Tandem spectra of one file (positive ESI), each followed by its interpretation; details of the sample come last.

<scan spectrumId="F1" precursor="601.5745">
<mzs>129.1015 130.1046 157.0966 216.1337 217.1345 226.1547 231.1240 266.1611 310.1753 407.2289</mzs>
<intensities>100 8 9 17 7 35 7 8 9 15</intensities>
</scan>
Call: No confident formula. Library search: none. It comes off at 3.0 min.

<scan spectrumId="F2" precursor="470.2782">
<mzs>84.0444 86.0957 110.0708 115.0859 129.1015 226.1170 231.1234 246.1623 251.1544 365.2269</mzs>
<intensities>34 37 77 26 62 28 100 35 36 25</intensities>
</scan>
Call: Small ions: 115.0859 C5H11N2O+, 110.0708 C5H8N3+, 86.0957 C5H12N+, 84.0444 C4H6NO+. Possible markers: 110.0708 (histidine immonium), 86.0957 (leucine or isoleucine immonium), 84.0444 (glutamate or glutamine fragment). No confident formula. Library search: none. It comes off at 3.0 min.

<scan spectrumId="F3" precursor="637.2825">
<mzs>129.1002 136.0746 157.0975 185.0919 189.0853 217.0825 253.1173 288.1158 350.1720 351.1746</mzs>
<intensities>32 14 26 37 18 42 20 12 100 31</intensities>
<annotation>"" "C8H10NO+" "C7H13N2O2+" "C8H13N2O3+" "" "" "C12H17N2O4+" "" "" ""</annotation>
</scan>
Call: Ion C28H41N6O11+, likely [M+H]+ of C28H40N6O11; structure open. Likely class: Polypeptides. This scan alone may not settle the call. Estimated probability 0.89. It comes off at 3.0 min.

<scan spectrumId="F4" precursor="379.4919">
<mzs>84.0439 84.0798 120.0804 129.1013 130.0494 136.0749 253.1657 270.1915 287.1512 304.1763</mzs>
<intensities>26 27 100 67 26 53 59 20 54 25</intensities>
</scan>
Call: Small ions: 130.0494 C5H8NO3+, 84.0798 C5H10N+, 84.0439 C4H6NO+. Possible markers: 84.0798 (lysine or pipecolate immonium), 84.0439 (glutamate or glutamine fragment). No confident formula. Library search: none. It comes off at 3.1 min.

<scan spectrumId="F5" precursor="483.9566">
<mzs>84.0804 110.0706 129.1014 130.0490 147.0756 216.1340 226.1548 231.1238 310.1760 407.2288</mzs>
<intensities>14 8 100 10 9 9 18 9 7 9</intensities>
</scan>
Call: Small ions: 147.0756 C5H11N2O3+, 130.0490 C5H8NO3+, 110.0706 C5H8N3+, 84.0804 C5H10N+. No confident formula. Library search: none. It comes off at 3.1 min.

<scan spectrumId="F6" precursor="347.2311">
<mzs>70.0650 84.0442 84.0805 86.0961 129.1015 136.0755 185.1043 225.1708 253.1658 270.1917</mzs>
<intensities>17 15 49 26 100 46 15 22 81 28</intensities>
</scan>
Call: Small ions: 136.0755 C8H10NO+, 86.0961 C5H12N+, 84.0805 C5H10N+, 84.0442 C4H6NO+, 70.0650 C4H8N+. Possible markers: 136.0755 (tyrosine immonium), 86.0961 (leucine or isoleucine immonium), 84.0805 (lysine or pipecolate immonium). No confident formula. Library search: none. It comes off at 3.1 min.

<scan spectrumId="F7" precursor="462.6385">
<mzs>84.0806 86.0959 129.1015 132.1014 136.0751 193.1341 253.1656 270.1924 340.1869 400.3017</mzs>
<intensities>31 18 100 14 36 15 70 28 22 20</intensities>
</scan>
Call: Small ions: 86.0959 C5H12N+, 84.0806 C5H10N+. Possible markers: 86.0959 (leucine or isoleucine immonium), 84.0806 (lysine or pipecolate immonium). No confident formula. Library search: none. It comes off at 3.1 min.

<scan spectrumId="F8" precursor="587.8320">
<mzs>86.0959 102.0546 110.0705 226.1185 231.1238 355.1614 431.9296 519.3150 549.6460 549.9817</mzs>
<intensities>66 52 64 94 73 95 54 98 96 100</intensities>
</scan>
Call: Small ions: 110.0705 C5H8N3+, 102.0546 C4H8NO2+, 86.0959 C5H12N+. Possible markers: 110.0705 (histidine immonium), 86.0959 (leucine or isoleucine immonium). No confident formula. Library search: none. It comes off at 3.2 min.

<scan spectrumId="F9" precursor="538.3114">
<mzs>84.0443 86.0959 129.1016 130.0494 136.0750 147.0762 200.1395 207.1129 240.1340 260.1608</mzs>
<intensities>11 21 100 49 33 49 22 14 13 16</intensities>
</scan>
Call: Small ions: 130.0494 C5H8NO3+, 86.0959 C5H12N+, 84.0443 C4H6NO+. Possible markers: 86.0959 (leucine or isoleucine immonium). No confident formula. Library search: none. It comes off at 3.2 min.

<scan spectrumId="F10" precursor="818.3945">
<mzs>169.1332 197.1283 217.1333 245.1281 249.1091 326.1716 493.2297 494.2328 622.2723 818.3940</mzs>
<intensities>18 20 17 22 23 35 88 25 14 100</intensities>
<annotation>"C9H17N2O+" "C10H17N2O2+" "C13H17N2O+" "C14H17N2O2+" "C10H13N6O2+" "" "" "" "" "C38H56N7O13+ (precursor)"</annotation>
</scan>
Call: Ion C38H56N7O13+, likely [M+H]+ of C38H55N7O13; structure open. Estimated probability 0.87. It comes off at 3.2 min.
Candidates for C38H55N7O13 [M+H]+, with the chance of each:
  CC(C)C(NC(=O)C1CCCN1)C(=O)NC(CCC(=O)O)C(=O)N1CCCC1C(=O)NC(Cc1ccccc1)C(=O)NC(C(=O)NC(CCC(=O)O)C(=O)O)C(C)O (in silico) (0.19)
  other (0.81)

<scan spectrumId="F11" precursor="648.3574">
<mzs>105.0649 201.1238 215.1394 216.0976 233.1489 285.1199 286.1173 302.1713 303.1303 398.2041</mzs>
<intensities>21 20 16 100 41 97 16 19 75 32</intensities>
<annotation>"C3H9N2O2+" "C9H17N2O3+" "C10H19N2O3+" "" "" "" "C15H16N3O3+" "" "" ""</annotation>
</scan>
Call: Ion C27H50N7O11+, likely [M+H]+ of C27H49N7O11; structure open. Estimated probability 0.87. It comes off at 3.2 min.

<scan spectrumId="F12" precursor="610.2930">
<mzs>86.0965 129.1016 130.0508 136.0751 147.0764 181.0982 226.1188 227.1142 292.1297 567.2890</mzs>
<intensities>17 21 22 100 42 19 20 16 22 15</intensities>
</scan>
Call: Small ions: 86.0965 C5H12N+. Possible markers: 86.0965 (leucine or isoleucine immonium). No confident formula. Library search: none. It comes off at 3.3 min.

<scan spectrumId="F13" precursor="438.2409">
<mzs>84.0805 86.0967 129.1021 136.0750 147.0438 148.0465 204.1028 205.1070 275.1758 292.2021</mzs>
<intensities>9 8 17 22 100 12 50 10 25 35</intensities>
<annotation>"C5H10N+" "C5H12N+" "C6H13N2O+" "C8H10NO+" "C9H7O2+" "" "" "" "C16H23N2O2+" "C16H26N3O2+"</annotation>
</scan>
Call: [M+H]+ of C25H31N3O4; best candidate, uncertain: Dicoumaroyl Spermidine, O=C(C=Cc1ccc(O)cc1)NCCCCNCCCNC(=O)C=Cc1ccc(O)cc1. Estimated probability 0.56. It comes off at 3.3 min.
Candidates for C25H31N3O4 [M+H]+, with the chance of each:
  Dicoumaroyl Spermidine, O=C(C=Cc1ccc(O)cc1)NCCCCNCCCNC(=O)C=Cc1ccc(O)cc1 (0.56)
  O=C1CC(c2ccc(O)cc2)NCCCN(C(=O)C=Cc2ccc(O)cc2)CCCCN1 (0.14)
  other (0.30)

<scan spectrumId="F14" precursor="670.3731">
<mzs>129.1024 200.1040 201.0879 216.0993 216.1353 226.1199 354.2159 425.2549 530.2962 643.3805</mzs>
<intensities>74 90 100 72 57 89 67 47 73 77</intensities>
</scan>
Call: Small ions: 129.1024 C6H13N2O+. No confident formula. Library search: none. It comes off at 3.4 min.

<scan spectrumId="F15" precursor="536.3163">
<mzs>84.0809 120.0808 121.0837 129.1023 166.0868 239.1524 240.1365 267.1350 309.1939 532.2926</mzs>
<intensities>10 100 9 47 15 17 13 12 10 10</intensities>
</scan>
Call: Small ions: 166.0868 C9H12NO2+, 129.1023 C6H13N2O+, 84.0809 C5H10N+. No confident formula. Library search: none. It comes off at 3.4 min.

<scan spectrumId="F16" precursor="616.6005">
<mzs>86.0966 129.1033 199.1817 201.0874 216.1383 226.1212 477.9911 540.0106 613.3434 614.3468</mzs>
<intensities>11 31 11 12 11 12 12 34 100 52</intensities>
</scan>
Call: Small ions: 86.0966 C5H12N+. No confident formula. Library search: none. It comes off at 3.4 min.

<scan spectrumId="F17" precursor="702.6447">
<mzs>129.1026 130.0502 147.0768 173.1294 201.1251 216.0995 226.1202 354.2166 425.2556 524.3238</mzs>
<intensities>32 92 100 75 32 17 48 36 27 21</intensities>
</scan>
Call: Small ions: 130.0502 C5H8NO3+, 129.1026 C6H13N2O+. No confident formula. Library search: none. It comes off at 3.4 min.

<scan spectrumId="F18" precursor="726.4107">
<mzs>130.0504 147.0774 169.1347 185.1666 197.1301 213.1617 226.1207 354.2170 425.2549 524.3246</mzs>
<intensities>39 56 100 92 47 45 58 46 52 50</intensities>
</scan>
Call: Small ions: 130.0504 C5H8NO3+. No confident formula. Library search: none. It comes off at 3.4 min.

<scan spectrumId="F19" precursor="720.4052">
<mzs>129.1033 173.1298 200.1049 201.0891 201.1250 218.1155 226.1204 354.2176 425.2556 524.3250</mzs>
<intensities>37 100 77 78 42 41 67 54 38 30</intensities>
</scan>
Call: No confident formula. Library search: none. It comes off at 3.5 min.

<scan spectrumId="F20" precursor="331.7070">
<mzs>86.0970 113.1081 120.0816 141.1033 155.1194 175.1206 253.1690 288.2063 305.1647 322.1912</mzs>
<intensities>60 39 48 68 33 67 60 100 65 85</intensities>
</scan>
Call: Small ions: 86.0970 C5H12N+. Possible markers: 86.0970 (leucine or isoleucine immonium). No confident formula. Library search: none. It comes off at 3.5 min.

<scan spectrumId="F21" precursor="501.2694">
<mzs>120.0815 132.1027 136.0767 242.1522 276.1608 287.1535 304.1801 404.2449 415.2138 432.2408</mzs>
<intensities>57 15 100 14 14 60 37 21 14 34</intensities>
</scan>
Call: No confident formula. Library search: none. It comes off at 3.5 min.

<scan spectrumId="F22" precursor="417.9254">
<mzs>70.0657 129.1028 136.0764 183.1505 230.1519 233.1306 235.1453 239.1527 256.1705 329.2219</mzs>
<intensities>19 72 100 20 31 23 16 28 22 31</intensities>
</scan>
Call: Small ions: 129.1028 C6H13N2O+, 70.0657 C4H8N+. Possible markers: 70.0657 (proline immonium). No confident formula. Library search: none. It comes off at 3.5 min.

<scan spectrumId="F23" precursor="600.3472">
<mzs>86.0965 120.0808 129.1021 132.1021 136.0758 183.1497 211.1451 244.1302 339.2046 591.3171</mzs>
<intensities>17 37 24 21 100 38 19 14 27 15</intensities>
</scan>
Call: Small ions: 136.0758 C8H10NO+, 132.1021 C6H14NO2+, 129.1021 C6H13N2O+, 86.0965 C5H12N+. Possible markers: 136.0758 (tyrosine immonium), 86.0965 (leucine or isoleucine immonium). No confident formula. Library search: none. It comes off at 4.1 min.

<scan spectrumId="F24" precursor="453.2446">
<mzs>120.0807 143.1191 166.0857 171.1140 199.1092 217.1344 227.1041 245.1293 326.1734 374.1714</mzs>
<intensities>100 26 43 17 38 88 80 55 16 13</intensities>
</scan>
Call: No confident formula. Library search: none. It comes off at 4.2 min.

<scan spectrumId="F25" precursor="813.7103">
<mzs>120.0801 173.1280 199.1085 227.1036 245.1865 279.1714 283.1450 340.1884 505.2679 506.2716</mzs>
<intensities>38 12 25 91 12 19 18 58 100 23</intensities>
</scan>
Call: No confident formula. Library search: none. It comes off at 4.2 min.

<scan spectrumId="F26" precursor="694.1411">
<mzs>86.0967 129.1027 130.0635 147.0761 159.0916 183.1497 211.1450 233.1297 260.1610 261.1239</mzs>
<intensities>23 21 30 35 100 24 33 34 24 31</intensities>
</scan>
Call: Small ions: 159.0916 C10H11N2+, 147.0761 C5H11N2O3+, 129.1027 C6H13N2O+, 86.0967 C5H12N+. Possible markers: 159.0916 (tryptophan immonium), 86.0967 (leucine or isoleucine immonium). No confident formula. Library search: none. It comes off at 4.3 min.

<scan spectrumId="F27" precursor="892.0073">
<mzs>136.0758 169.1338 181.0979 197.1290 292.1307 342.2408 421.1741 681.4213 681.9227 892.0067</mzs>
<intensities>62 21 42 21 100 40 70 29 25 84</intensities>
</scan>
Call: Small ions: 169.1338 C9H17N2O+, 136.0758 C8H10NO+. Possible markers: 136.0758 (tyrosine immonium). No confident formula. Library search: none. It comes off at 4.3 min.

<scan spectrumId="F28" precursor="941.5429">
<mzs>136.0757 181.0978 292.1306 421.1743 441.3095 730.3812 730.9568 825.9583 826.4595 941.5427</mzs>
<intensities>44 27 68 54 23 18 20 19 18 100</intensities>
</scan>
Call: Small ions: 136.0757 C8H10NO+. Possible markers: 136.0757 (tyrosine immonium). No confident formula. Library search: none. It comes off at 4.4 min.

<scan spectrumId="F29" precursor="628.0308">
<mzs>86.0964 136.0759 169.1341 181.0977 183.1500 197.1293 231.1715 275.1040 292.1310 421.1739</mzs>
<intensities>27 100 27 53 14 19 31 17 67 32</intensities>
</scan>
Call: Small ions: 169.1341 C9H17N2O+, 136.0759 C8H10NO+, 86.0964 C5H12N+. Possible markers: 136.0759 (tyrosine immonium), 86.0964 (leucine or isoleucine immonium). No confident formula. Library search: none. It comes off at 4.4 min.

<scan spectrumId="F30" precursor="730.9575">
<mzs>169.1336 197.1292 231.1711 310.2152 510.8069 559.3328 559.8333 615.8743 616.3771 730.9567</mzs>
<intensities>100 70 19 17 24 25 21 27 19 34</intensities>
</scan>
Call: Small ions: 169.1336 C9H17N2O+. No confident formula. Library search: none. It comes off at 4.4 min.

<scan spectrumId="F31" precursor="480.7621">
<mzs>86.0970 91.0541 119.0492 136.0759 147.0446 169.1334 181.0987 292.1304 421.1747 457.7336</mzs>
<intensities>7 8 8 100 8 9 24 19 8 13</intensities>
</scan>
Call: Small ions: 169.1334 C9H17N2O+, 136.0759 C8H10NO+, 91.0541 C7H7+, 86.0970 C5H12N+. Possible markers: 136.0759 (tyrosine immonium). No confident formula. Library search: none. It comes off at 4.4 min.

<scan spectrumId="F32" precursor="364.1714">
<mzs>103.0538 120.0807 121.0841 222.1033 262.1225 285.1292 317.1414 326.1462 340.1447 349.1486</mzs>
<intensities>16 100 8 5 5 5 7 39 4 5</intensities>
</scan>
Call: Small ions: 103.0538 C8H7+. No confident formula. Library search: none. It comes off at 4.4 min.

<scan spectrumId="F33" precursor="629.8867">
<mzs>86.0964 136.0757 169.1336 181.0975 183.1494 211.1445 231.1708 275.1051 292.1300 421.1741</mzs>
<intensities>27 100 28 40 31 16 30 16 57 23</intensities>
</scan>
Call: Small ions: 169.1336 C9H17N2O+, 136.0757 C8H10NO+, 86.0964 C5H12N+. Possible markers: 136.0757 (tyrosine immonium), 86.0964 (leucine or isoleucine immonium). No confident formula. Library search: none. It comes off at 4.4 min.

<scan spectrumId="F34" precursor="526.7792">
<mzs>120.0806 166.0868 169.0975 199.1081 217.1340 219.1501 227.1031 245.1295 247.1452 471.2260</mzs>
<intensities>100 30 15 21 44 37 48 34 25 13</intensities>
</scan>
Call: Small ions: 166.0868 C9H12NO2+. No confident formula. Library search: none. It comes off at 4.5 min.

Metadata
Source: Mus musculus
Acquired on: impact
Preparation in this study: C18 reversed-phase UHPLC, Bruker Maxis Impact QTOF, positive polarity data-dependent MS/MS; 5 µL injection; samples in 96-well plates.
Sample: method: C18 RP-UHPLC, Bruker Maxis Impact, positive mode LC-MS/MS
